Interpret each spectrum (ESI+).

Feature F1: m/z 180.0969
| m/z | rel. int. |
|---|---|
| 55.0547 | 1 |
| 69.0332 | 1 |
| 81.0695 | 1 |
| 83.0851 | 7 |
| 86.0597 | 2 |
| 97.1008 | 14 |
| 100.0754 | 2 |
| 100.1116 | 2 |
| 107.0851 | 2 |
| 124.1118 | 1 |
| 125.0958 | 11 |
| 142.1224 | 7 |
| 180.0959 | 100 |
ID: By mass alone: 107.0851 C8H11+. No confident formula. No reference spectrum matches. tR 343 s.

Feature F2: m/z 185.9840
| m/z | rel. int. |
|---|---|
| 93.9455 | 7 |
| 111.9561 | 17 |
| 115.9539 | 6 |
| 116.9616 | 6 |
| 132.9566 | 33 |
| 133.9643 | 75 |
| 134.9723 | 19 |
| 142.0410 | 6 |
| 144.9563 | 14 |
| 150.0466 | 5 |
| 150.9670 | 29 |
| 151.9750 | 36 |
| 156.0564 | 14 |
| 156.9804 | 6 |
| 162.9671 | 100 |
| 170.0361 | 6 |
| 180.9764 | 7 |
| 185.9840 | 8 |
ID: Likely inorganic or metal-containing ion. tR 346 s.

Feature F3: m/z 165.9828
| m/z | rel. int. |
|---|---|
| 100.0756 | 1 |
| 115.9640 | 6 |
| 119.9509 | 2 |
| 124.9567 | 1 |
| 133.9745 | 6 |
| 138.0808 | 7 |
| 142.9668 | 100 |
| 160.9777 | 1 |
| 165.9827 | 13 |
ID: Likely inorganic or metal-containing ion. tR 359 s.

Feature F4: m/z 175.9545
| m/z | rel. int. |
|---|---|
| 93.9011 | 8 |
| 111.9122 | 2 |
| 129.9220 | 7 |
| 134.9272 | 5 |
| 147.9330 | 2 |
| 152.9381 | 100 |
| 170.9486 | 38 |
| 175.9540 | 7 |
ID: Likely inorganic or metal-containing ion. tR 369 s.

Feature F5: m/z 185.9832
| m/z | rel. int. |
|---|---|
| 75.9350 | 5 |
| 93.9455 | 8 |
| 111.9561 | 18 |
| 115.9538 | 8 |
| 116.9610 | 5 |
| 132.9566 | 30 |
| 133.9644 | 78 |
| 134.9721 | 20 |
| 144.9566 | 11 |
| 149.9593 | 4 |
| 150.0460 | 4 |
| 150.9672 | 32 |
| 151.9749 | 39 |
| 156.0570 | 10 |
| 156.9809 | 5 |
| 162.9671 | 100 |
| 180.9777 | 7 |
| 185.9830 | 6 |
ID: Likely inorganic or metal-containing ion. tR 370 s.

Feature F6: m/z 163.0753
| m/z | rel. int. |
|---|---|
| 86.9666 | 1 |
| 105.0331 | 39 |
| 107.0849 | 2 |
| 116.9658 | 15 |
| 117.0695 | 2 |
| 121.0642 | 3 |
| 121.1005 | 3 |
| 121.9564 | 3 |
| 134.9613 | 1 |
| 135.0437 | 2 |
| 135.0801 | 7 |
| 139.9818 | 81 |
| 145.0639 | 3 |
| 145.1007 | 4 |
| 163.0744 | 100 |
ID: Main product ions: 135.0801 C9H11O+, 105.0331 C7H5O+. Composition C10H11O2+; not identified further. tR 399 s.

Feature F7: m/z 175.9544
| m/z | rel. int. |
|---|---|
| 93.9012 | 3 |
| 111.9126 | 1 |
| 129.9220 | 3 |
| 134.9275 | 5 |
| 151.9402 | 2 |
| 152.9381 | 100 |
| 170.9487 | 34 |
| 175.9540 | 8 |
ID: Likely inorganic or metal-containing ion. tR 408 s.

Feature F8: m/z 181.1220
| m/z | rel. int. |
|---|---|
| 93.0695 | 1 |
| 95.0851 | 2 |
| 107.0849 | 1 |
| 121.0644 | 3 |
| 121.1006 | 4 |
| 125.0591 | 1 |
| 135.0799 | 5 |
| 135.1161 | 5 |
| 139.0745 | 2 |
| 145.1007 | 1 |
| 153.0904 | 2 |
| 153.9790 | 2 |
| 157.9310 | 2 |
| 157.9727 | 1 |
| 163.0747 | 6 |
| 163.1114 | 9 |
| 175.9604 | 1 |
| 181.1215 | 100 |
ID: Neutral losses: H2O to 163.1114, CH2O2 to 135.1161, C2H6O to 135.0799, C2H4O2 to 121.1006. Peaks explained: 163.1114 C11H15O+, 135.1161 C10H15+, 135.0799 C9H11O+. C11H17O2+; most likely C11H16O2 as [M+H]+. No structure assigned. tR 411 s.
Chance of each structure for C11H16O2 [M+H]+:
  Dihydroactinidiolide, CC1(C)CCCC2(C)OC(=O)C=C12, p=27%
  not listed, p=73%

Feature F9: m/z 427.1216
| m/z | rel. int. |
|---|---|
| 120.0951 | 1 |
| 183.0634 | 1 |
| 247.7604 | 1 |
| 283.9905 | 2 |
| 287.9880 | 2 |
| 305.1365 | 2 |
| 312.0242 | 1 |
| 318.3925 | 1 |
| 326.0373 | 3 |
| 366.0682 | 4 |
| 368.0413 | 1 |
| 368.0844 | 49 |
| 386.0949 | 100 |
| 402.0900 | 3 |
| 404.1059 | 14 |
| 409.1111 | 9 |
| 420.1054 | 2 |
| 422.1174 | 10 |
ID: Ranked ion formulas (unconfirmed): C18H20N4NaO7+, score 0.23. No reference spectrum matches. tR 415 s.

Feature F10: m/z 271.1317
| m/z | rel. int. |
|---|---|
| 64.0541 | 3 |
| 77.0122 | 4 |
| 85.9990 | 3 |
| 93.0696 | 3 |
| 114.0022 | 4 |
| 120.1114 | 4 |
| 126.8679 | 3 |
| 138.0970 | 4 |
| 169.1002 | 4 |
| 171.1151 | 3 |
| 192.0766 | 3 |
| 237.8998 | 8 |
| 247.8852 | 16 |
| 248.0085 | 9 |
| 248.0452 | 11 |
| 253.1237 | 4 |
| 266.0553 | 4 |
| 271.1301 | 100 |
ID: By mass alone: 169.1002 C13H13+, 93.0696 C7H9+. No confident formula. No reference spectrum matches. tR 415 s.

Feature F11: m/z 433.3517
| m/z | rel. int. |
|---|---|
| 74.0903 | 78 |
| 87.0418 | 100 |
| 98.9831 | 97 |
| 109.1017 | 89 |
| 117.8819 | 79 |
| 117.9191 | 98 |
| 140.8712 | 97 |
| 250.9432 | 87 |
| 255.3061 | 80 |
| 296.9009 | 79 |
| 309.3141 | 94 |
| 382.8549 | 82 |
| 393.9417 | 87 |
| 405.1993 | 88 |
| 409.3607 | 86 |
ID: Composition C24H49O6+; not identified further. A better scan would help confirm this. tR 434 s.

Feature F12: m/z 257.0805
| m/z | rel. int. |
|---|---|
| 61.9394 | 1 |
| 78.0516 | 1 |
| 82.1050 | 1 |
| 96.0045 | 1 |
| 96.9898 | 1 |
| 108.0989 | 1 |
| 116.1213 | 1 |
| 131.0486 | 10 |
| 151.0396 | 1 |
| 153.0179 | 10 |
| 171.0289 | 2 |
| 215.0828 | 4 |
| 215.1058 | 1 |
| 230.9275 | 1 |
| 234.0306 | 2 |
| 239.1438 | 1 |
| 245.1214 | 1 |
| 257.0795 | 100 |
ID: Fragment formulas: 153.0179 C7H5O4+, 131.0486 C9H7O+. Tentatively Pinocembrin, O=C1CC(c2ccccc2)Oc2cc(O)cc(O)c21 or a related isomer (C15H12O4, [M+H]+). tR 463 s.
Chance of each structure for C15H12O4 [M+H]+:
  Pinocembrin, O=C1CC(c2ccccc2)Oc2cc(O)cc(O)c21, p=39%
  Pinocembrin chalcone, O=C(C=Cc1ccccc1)c1c(O)cc(O)cc1O, p=5%
  not listed, p=56%

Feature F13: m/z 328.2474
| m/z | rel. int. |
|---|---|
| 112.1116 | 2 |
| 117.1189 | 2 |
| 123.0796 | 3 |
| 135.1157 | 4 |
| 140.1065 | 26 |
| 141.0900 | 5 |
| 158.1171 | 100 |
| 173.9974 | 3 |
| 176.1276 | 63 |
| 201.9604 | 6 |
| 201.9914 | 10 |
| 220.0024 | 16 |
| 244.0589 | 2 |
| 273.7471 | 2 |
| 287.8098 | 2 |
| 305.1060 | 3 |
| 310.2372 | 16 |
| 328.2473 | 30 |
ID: Neutral losses: H2O to 310.2372. Fragments: 310.2372 C18H32NO3+, 176.1276 C8H18NO3+, 158.1171 C8H16NO2+, 140.1065 C8H14NO+. [M+H]+ of C18H33NO4; probably CC(C)CC1NC(=O)CCCCCCCC(C)OC(=O)CC1O or a near isomer. tR 471 s.
Chance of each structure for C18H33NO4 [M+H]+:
  CC(C)CC1NC(=O)CCCCCCCC(C)OC(=O)CC1O, p=31%
  not listed, p=69%

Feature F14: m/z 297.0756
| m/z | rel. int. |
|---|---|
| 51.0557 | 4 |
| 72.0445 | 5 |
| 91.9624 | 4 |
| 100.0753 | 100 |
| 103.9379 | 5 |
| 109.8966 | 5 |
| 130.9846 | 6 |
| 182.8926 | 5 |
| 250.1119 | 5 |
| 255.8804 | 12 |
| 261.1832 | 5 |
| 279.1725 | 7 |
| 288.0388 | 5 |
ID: C10H21N2O2S3+; most likely C10H20N2O2S3 as [M+H]+. No structure assigned. Another ion of the same compound would help confirm this. tR 493 s.

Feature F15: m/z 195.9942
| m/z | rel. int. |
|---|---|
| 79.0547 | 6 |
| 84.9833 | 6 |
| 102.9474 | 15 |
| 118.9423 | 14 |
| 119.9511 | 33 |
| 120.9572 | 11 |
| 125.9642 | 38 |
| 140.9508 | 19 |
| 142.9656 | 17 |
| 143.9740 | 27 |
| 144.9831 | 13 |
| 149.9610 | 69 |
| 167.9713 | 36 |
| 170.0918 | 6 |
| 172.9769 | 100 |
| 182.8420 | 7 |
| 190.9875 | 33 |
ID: Likely inorganic or metal-containing ion. tR 496 s.

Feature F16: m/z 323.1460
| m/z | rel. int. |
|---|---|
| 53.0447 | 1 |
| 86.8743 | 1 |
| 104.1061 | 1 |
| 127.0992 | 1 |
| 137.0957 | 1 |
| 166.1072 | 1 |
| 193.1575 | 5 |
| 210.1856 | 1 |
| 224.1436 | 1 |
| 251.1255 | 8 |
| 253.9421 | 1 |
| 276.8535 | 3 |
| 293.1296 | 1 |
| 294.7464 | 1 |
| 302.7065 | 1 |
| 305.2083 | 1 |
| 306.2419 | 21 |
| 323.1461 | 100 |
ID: Best ion formula, uncertain: C15H24NaO6+. A better scan would help confirm this. tR 498 s.

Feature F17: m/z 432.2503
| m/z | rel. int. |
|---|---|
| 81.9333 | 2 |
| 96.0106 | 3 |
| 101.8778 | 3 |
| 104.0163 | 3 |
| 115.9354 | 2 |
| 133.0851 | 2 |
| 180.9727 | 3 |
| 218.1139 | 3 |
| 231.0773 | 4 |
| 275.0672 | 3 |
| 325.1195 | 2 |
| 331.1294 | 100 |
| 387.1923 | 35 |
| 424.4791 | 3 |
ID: Neutral losses: C2H7N to 387.1923. Best ion formula, uncertain: C21H39NO6P+. Another ion of the same compound would help confirm this. tR 507 s.

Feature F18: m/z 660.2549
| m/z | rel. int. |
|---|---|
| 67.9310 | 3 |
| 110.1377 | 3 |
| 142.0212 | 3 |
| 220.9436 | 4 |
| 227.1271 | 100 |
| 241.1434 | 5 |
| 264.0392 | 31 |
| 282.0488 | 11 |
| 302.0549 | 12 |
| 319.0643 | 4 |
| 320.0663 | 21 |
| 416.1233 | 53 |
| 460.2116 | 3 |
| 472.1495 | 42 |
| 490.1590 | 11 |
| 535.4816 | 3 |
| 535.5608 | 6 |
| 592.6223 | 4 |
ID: Ranked ion formulas (unconfirmed): C35H38N3O10+, score 0.12. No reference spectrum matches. tR 508 s.

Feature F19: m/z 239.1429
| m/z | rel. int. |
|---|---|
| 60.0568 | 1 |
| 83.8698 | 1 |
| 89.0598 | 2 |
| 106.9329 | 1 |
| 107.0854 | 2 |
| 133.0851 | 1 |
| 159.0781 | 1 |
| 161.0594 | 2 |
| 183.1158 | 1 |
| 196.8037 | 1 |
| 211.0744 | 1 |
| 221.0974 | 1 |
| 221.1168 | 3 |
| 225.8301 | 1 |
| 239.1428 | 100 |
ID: Best ion formula, uncertain: C17H19O+. A better scan would help confirm this. tR 526 s.

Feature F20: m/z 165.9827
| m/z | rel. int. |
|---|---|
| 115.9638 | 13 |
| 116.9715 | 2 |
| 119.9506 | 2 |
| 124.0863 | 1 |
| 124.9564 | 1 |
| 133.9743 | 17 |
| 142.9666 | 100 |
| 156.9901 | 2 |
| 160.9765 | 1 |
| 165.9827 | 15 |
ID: Likely inorganic or metal-containing ion. tR 553 s.

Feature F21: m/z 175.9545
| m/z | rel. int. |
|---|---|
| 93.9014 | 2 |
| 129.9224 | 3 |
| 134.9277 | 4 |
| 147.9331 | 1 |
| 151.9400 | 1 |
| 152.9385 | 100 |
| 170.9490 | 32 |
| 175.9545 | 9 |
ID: Likely inorganic or metal-containing ion. tR 555 s.

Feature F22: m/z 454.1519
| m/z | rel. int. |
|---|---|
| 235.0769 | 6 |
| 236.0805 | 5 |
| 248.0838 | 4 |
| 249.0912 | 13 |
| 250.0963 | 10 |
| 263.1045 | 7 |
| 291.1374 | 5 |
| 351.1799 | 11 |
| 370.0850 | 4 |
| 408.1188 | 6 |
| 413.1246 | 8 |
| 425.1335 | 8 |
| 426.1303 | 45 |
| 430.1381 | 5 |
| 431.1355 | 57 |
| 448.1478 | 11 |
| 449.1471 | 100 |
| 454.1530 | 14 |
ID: Likely iron adduct ion: FeC17H35N2O6Cl+. tR 566 s.

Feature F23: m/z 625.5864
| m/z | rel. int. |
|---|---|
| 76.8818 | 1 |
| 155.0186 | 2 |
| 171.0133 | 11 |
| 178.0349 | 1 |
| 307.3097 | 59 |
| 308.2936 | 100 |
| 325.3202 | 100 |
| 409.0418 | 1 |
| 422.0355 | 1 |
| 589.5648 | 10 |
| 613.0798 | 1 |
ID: Assigned ions: 325.3202 C20H41N2O+, 308.2936 C20H38NO+. Tentatively CCCCCCC(O)CCCCCCCCCCC(=O)NCCNC(=O)CCCCCCCCCCC(O)CCCCCC or a related isomer (C38H76N2O4, [M+H]+). Class: Fatty Acyls. tR 670 s.
Chance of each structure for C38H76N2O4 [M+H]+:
  CCCCCCC(O)CCCCCCCCCCC(=O)NCCNC(=O)CCCCCCCCCCC(O)CCCCCC, p=54%
  not listed, p=46%

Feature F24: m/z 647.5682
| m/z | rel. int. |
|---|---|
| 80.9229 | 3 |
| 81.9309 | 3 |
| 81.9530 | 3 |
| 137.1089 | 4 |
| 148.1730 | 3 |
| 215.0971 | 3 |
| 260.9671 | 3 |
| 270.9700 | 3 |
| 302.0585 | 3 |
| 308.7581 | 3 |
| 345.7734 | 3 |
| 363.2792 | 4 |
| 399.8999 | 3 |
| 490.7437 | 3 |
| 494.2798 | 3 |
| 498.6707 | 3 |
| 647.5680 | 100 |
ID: Composition C38H76N2NaO4+; not identified further. Another ion of the same compound would help confirm this. tR 671 s.

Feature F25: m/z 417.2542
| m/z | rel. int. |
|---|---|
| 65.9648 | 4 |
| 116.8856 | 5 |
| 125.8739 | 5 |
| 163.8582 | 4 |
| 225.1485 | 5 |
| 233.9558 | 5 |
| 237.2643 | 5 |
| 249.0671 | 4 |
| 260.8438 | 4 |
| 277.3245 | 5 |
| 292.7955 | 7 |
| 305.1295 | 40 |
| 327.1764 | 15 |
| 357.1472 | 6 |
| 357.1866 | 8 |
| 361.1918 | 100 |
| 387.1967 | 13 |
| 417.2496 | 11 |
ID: Neutral losses: C4H8 to 361.1918. C25H38O3P+; most likely C25H37O3P as [M+H]+. No structure assigned. Class: Benzene and substituted derivatives. A better scan would help confirm this. tR 675 s.
Chance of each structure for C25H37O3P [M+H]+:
  CC(C)(C)c1ccc(OP(C)(=O)Oc2ccc(C(C)(C)C)cc2C(C)(C)C)cc1 (in silico), p=6%
  Cc1ccc(OP(O)Oc2ccc(C(C)(C)C)cc2C(C)(C)C)c(C(C)(C)C)c1, p=4%
  Cc1cc(C(C)(C)C)ccc1OP(O)Oc1ccc(C(C)(C)C)cc1C(C)(C)C, p=3%
  not listed, p=87%

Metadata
Source given for the study: environmental samples
Instrument: LTQ Orbitrap Elite
Method: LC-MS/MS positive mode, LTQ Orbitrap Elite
Setting: coastal air
Latitude and longitude as deposited: 32.63 N, 117.14 W
Material: aerosol
Dataset: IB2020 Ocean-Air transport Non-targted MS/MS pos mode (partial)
